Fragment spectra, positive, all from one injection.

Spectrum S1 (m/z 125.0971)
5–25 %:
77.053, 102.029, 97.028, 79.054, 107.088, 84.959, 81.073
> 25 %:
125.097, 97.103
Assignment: Best ion formula, uncertain: C8H13O+. Retention time: 192 s.

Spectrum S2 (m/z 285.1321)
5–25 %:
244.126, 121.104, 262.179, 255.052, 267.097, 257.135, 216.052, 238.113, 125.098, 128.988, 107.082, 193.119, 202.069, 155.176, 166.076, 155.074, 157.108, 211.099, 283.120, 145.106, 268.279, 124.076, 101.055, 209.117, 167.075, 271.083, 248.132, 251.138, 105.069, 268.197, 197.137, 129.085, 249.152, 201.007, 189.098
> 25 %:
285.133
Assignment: Best ion formula, uncertain: C12H22NaO6+. This ion alone may not settle the call. Retention time: 179 s.

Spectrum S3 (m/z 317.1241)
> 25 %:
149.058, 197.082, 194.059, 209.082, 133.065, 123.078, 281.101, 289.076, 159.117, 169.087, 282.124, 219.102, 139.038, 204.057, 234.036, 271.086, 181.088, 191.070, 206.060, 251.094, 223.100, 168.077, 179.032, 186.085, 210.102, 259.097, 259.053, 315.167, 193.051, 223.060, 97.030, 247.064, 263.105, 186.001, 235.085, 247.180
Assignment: Best ion formula, uncertain: C14H21O8+. This scan alone may not settle the call. Some main peaks are unassigned, so the spectrum may be mixed. Retention time: 134 s.

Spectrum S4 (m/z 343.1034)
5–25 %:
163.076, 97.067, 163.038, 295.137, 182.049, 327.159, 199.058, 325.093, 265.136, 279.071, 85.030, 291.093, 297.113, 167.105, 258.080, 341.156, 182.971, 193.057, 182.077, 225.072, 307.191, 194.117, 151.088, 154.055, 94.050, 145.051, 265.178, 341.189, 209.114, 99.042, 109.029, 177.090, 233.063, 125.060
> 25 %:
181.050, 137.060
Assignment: Best ion formula, uncertain: C15H19O9+. Retention time: 181 s.
Fragment ions: 325.093 C15H17O8+ (loss of H2O); 279.071 C10H15O9+ (loss of C5H4); 233.063 C9H13O7+ (loss of C6H6O2); 199.058 C9H11O5+ (loss of C6H8O4); 181.050 C9H9O4+ (loss of C6H10O5); 177.090 C11H13O2+ (loss of C4H6O7); 167.105 C10H15O2+ (loss of C5H4O7); 163.076 C10H11O2+ (loss of C5H8O7); 163.038 C9H7O3+ (loss of C6H12O6); 145.051 C6H9O4+ (loss of C9H10O5); 137.060 C8H9O2+; 125.060 C7H9O2+; 109.029 C6H5O2+; 99.042 C5H7O2+

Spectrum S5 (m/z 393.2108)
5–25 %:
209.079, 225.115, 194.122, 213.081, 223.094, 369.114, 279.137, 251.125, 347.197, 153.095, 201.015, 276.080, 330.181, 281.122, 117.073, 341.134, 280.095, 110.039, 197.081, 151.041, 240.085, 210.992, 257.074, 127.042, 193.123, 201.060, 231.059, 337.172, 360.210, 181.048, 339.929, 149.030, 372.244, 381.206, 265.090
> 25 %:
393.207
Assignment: Best ion formula, uncertain: C16H34NaO9+. This ion alone may not settle the call. Retention time: 146 s.

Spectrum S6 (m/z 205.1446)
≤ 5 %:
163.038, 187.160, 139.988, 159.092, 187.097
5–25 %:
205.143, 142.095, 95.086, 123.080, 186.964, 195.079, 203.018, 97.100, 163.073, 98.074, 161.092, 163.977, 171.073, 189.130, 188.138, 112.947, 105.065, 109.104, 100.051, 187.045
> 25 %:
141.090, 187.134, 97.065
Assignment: C10H21O4+; most likely C10H20O4 as [M+H]+. No structure assigned. Retention time: 166 s.
Fragment ions: 205.143 C10H21O4+ precursor; 187.134 C10H19O3+ (loss of H2O); 141.090 C8H13O2+ (loss of C2H8O2); 123.080 C8H11O+ (loss of C2H10O3); 97.100 C7H13+ (loss of C3H8O4); 97.065 C6H9O+ (loss of C4H12O3); 95.086 C7H11+ (loss of C3H10O4)

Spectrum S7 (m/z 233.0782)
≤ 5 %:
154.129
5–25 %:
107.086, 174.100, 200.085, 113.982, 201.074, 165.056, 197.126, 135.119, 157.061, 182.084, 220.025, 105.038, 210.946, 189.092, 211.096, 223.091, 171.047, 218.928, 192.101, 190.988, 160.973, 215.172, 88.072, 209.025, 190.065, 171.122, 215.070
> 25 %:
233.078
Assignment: Best ion formula, uncertain: C11H14NaO4+. This ion alone may not settle the call. Some main peaks are unassigned, so the spectrum may be mixed. Retention time: 212 s.

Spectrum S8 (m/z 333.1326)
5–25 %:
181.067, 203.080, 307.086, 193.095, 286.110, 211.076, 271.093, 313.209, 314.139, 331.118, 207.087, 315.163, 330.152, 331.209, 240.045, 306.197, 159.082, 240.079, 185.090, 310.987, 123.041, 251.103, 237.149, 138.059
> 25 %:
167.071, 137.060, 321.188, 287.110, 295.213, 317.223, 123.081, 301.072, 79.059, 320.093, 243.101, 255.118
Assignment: Best ion formula, uncertain: C18H21O6+. Some main peaks are unassigned, so the spectrum may be mixed. Retention time: 210 s.

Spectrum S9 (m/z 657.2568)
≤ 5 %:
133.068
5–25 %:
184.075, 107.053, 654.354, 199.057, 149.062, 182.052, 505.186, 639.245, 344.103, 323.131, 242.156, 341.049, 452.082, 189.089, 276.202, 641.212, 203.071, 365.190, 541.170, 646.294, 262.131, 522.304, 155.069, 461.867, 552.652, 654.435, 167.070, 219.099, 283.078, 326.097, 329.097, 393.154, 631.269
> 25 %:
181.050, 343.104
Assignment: Best ion formula, uncertain: C34H41O13+. Retention time: 227 s.
Fragment ions: 639.245 C34H39O12+ (loss of H2O); 541.170 C28H29O11+ (loss of C6H12O2); 393.154 C20H25O8+; 365.190 C27H25O+; 343.104 C15H19O9+; 341.049 C14H13O10+; 329.097 C25H13O+; 219.099 C13H15O3+; 203.071 C12H11O3+; 199.057 C9H11O5+; 189.089 C12H13O2+; 181.050 C9H9O4+; 167.070 C9H11O3+; 155.069 C8H11O3+

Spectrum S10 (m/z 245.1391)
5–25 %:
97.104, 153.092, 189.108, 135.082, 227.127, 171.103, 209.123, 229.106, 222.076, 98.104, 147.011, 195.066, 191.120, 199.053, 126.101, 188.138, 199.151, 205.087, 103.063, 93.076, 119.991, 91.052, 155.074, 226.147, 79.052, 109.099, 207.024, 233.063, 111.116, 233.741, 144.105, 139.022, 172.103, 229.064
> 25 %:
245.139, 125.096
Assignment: Best ion formula, uncertain: C12H21O5+. Retention time: 179 s.

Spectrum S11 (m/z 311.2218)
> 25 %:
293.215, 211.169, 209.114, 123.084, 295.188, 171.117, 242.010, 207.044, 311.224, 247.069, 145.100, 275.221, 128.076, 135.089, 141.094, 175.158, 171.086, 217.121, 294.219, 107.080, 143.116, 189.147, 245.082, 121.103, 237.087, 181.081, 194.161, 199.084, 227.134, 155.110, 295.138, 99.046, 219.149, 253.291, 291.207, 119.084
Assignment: Best ion formula, uncertain: C18H31O4+. This scan alone may not settle the call. Some main peaks are unassigned, so the spectrum may be mixed. Retention time: 224 s.

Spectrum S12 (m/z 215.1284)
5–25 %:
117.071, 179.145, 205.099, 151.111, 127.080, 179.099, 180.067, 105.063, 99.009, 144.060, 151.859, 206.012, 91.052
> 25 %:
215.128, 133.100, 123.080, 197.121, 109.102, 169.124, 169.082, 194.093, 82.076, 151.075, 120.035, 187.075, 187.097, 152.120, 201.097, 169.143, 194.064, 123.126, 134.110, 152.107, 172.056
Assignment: Best ion formula, uncertain: C11H19O4+. Retention time: 231 s.

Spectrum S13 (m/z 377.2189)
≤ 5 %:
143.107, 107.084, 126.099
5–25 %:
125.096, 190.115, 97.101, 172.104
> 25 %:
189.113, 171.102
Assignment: Best ion formula, uncertain: C18H33O8+. This scan alone may not settle the call. Retention time: 192 s.
Fragment ions: 189.113 C9H17O4+ (loss of C9H16O4); 171.102 C9H15O3+; 143.107 C8H15O2+; 125.096 C8H13O+; 97.101 C7H13+

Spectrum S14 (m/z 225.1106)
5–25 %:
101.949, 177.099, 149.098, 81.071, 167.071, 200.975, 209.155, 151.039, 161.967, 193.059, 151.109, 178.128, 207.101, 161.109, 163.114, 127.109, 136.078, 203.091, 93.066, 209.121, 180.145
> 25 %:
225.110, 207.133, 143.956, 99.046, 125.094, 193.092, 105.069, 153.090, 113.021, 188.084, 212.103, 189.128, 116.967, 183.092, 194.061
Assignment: Best ion formula, uncertain: C12H17O4+. This spectrum alone may not be enough to confirm it. Some main peaks are unassigned, so the spectrum may be mixed. Retention time: 159 s.

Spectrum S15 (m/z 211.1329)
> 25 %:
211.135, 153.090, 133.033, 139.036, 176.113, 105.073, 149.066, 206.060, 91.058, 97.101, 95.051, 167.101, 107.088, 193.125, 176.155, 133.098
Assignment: Best ion formula, uncertain: C12H19O3+. Some main peaks are unassigned, so the spectrum may be mixed. Retention time: 271 s.

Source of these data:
Source: Homo sapiens
Instrument: maXis
Study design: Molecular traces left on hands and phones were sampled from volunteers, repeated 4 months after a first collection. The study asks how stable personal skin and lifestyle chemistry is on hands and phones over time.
Material: phone surface swab
Time: 4 months after first collection (Time2)
Method: maXis Impact, ESI positive
Extract: ethanol-water (1:1)
Study: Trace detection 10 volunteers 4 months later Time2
